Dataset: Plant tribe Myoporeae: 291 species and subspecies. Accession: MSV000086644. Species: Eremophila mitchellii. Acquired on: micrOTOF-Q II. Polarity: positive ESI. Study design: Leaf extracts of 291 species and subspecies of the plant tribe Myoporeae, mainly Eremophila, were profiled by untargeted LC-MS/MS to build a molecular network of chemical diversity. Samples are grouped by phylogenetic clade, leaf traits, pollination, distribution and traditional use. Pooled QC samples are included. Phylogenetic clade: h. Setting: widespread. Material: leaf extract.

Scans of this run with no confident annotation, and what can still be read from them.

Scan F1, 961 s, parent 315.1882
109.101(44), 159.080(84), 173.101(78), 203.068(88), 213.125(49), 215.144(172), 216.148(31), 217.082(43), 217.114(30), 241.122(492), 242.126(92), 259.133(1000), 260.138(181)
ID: Likely calcium adduct ion: CaC16H30NONa+. Estimated probability 0.52.

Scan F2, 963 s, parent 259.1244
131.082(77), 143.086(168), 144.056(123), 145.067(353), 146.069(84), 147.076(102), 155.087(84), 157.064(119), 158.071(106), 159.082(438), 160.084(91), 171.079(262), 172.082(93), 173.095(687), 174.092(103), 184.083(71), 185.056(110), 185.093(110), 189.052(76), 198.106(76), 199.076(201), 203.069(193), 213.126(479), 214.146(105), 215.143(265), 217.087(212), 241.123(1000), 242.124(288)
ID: Likely calcium adduct ion: CaC12H22NONa+. Estimated probability 0.67.

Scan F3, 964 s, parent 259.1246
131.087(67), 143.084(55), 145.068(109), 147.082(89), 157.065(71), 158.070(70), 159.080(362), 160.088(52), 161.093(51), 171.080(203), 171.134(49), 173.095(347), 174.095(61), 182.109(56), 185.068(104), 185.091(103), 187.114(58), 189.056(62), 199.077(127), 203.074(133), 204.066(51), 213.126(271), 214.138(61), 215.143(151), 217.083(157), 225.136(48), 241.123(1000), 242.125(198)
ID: Likely calcium adduct ion: CaC12H22NONa+. Estimated probability 0.67.

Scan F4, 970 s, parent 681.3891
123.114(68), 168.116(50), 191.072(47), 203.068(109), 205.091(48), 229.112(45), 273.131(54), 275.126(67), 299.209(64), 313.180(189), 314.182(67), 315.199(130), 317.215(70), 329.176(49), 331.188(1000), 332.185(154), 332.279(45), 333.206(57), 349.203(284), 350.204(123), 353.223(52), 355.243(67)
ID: Tentative composition C36H57O12+. This scan alone may not settle the call. Estimated probability 0.68.
Peak assignments: m/z 355.243 C27H31+ | m/z 353.223 C27H29+ | m/z 349.203 C20H29O5+ | m/z 333.206 C20H29O4+ | m/z 331.188 C20H27O4+ | m/z 329.176 C20H25O4+ | m/z 315.199 C20H27O3+ | m/z 313.180 C20H25O3+ | m/z 275.126 C16H19O4+ | m/z 273.131 C13H21O6+ | m/z 203.068 C12H11O3+

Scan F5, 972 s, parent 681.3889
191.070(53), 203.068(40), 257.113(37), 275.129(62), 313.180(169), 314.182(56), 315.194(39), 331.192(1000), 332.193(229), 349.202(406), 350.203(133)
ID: Tentative composition C36H57O12+. This scan alone may not settle the call. Estimated probability 0.70.
Peak assignments: m/z 349.202 C20H29O5+ | m/z 331.192 C20H27O4+ | m/z 313.180 C20H25O3+ | m/z 275.129 C16H19O4+ | m/z 191.070 C11H11O3+

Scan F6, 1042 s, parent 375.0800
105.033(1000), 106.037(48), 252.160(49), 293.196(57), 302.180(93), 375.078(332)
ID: Tentative composition C23H16ClO3+. Estimated probability 0.51.
Peak assignments: m/z 375.078 C23H16ClO3+ precursor | m/z 105.033 C7H5O+
Ranked candidates for C23H15ClO3 [M+H]+: 8-benzoyl-3-chloro-6-methyl-2-phenylchromen-4-one, Cc1cc(C(=O)c2ccccc2)c2oc(-c3ccccc3)c(Cl)c(=O)c2c1 39% | none of these 61%

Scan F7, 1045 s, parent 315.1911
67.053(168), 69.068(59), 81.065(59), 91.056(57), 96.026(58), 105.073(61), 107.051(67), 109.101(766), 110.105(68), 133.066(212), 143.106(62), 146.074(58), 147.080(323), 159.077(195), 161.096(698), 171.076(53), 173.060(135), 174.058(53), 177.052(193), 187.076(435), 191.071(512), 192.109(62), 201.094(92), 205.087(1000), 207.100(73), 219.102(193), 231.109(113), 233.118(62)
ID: Ion formula C20H27O3+; adduct and structure open. Class: Prenol lipids. This scan alone may not settle the call. Estimated probability 0.96.
Peak assignments: m/z 233.118 C14H17O3+ (loss of C6H10) | m/z 219.102 C13H15O3+ (loss of C7H12) | m/z 207.100 C12H15O3+ (loss of C8H12) | m/z 205.087 C12H13O3+ (loss of C8H14) | m/z 191.071 C11H11O3+ (loss of C9H16) | m/z 187.076 C12H11O2+ (loss of C8H16O) | m/z 177.052 C10H9O3+ (loss of C10H18) | m/z 173.060 C11H9O2+ (loss of C9H18O) | m/z 161.096 C11H13O+ (loss of C9H14O2) | m/z 147.080 C10H11O+ (loss of C10H16O2) | m/z 143.106 C8H15O2+ (loss of C12H12O) | m/z 133.066 C9H9O+ (loss of C11H18O2) | m/z 109.101 C8H13+ | m/z 107.051 C7H7O+ | m/z 91.056 C7H7+ | m/z 67.053 C5H7+
Ranked candidates for C20H28O4 [M+H-H2O]+: C=C(C)C(O)CCC(C)C1CCC(C)c2c(O)cc(C(=O)O)cc21 8% | 8,17-dihydroxyserrulat-14-en-19-oic acid, CC(=CCCC(C)C1CCC(C)c2c(O)cc(C(=O)O)cc21)CO 6% | none of these 86%

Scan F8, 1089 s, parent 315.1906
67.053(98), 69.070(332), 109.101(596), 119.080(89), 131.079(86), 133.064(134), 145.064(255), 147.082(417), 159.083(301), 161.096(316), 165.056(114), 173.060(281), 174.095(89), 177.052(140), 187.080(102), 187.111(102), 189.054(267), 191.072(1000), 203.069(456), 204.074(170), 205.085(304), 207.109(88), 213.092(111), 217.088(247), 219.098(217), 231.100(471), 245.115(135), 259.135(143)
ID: Likely calcium adduct ion: CaC15H31O4+. Estimated probability 0.56.

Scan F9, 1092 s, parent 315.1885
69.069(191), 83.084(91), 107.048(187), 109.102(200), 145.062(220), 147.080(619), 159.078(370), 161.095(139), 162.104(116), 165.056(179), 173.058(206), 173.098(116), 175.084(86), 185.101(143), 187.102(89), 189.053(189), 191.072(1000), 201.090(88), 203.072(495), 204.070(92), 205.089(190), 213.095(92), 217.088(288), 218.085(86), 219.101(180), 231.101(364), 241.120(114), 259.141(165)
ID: Likely calcium adduct ion: CaC15H31O4+. Estimated probability 0.56.

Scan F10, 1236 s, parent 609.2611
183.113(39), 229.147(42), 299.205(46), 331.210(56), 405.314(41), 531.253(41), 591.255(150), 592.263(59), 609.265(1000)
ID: Tentative composition C32H42NaO10+. This scan alone may not settle the call. Estimated probability 0.74.
Peak assignments: m/z 609.265 C32H42NaO10+ precursor | m/z 591.255 C32H40NaO9+ (loss of H2O)

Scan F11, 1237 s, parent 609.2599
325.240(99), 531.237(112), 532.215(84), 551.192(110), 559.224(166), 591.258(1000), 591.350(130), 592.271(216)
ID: Tentative composition C32H42NaO10+. This scan alone may not settle the call. Estimated probability 0.72.
Peak assignments: m/z 591.258 C32H40NaO9+ (loss of H2O) | m/z 551.192 C28H32NaO10+ (loss of C4H10) | m/z 325.240 C19H33O4+

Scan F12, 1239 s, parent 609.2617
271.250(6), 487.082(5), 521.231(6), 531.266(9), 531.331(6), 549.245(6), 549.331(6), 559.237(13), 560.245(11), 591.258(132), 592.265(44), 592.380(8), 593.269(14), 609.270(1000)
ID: Tentative composition C32H42NaO10+. This scan alone may not settle the call. Estimated probability 0.76.
Peak assignments: m/z 609.270 C32H42NaO10+ precursor | m/z 591.258 C32H40NaO9+ (loss of H2O) | m/z 549.245 C30H38NaO8+ (loss of C2H4O2) | m/z 531.266 C31H40NaO6+ (loss of CH2O4)

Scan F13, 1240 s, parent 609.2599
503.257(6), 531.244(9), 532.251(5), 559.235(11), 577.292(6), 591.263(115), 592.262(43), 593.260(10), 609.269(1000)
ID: Tentative composition C32H42NaO10+. This scan alone may not settle the call. Estimated probability 0.74.
Peak assignments: m/z 609.269 C32H42NaO10+ precursor | m/z 591.263 C32H40NaO9+ (loss of H2O)

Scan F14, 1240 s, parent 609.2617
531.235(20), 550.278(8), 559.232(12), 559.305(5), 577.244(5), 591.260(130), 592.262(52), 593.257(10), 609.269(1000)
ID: Tentative composition C32H42NaO10+. This scan alone may not settle the call. Estimated probability 0.71.
Peak assignments: m/z 609.269 C32H42NaO10+ precursor | m/z 591.260 C32H40NaO9+ (loss of H2O)

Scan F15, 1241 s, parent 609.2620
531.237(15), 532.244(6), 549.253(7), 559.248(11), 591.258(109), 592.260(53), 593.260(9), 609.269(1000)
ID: Tentative composition C32H42NaO10+. This scan alone may not settle the call. Estimated probability 0.70.
Peak assignments: m/z 609.269 C32H42NaO10+ precursor | m/z 591.258 C32H40NaO9+ (loss of H2O) | m/z 549.253 C32H37O8+ (loss of H5NaO2)
